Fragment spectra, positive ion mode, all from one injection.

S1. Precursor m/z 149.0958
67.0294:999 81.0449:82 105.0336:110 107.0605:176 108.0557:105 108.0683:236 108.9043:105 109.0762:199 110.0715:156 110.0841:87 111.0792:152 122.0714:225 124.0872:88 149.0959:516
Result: Best ion formula, uncertain: C10H13O+. May be an in-source fragment. It comes off at 7.0 min.

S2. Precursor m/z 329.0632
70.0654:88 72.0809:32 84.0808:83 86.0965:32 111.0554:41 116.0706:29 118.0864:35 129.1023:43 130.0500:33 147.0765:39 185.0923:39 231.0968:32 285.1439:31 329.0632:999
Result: By mass alone: 147.0765 C5H11N2O3+, 130.0500 C5H8NO3+, 129.1023 C6H13N2O+, 118.0864 C5H12NO2+, 116.0706 C5H10NO2+, 111.0554 C5H7N2O+, 86.0965 C5H12N+, 84.0808 C5H10N+, 72.0809 C4H10N+, 70.0654 C4H8N+. No formula scored well. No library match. It comes off at 0.4 min.

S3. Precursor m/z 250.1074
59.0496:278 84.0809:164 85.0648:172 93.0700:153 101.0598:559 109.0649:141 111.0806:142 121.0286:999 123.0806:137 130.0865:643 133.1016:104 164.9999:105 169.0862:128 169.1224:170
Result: Likely formula C13H15NO4 ([M+H]+, ion C13H16NO4+). It comes off at 2.9 min.
Fragment ions: m/z 169.0862 C9H13O3+ (loss of C4H3NO); m/z 133.1016 C10H13+; m/z 130.0865 C6H12NO2+; m/z 123.0806 C8H11O+; m/z 121.0286 C7H5O2+; m/z 111.0806 C7H11O+; m/z 109.0649 C7H9O+; m/z 101.0598 C5H9O2+; m/z 93.0700 C7H9+; m/z 85.0648 C5H9O+; m/z 84.0809 C5H10N+; m/z 59.0496 C3H7O+

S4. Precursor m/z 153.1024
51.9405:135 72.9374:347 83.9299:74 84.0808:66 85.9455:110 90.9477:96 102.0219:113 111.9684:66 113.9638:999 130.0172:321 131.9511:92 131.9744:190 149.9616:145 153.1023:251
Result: Best ion formula, uncertain: C8H13N2O+. This ion alone may not settle the call. Some main peaks are unassigned, so the spectrum may be mixed. It comes off at 9.4 min.

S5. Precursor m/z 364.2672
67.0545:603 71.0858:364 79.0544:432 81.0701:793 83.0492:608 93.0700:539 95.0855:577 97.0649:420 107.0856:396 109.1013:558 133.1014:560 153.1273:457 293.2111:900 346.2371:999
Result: By mass alone: 153.1273 C10H17O+, 133.1014 C10H13+, 109.1013 C8H13+, 107.0856 C8H11+, 97.0649 C6H9O+, 95.0855 C7H11+, 93.0700 C7H9+, 83.0492 C5H7O+, 81.0701 C6H9+, 79.0544 C6H7+, 71.0858 C5H11+, 67.0545 C5H7+. No formula scored well. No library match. It comes off at 3.4 min.

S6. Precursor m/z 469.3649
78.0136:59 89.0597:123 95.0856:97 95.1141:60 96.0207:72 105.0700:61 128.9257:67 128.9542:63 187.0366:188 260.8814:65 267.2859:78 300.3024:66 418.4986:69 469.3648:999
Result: Best ion formula, uncertain: C29H50NaO3+. This ion alone may not settle the call. It comes off at 7.0 min.
Fragment ions: m/z 469.3648 precursor; m/z 187.0366 C9H8NaO3+; m/z 105.0700 C8H9+; m/z 96.0207 C5H4O2+•; m/z 95.0856 C7H11+

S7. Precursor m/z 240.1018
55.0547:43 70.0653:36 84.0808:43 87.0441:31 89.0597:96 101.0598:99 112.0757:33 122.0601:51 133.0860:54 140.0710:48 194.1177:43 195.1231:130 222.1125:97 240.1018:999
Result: By mass alone: 140.0710 C7H10NO2+, 133.0860 C6H13O3+, 122.0601 C7H8NO+, 101.0598 C5H9O2+, 89.0597 C4H9O2+, 87.0441 C4H7O2+, 84.0808 C5H10N+, 70.0653 C4H8N+, 55.0547 C4H7+. No formula scored well. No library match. It comes off at 0.5 min.
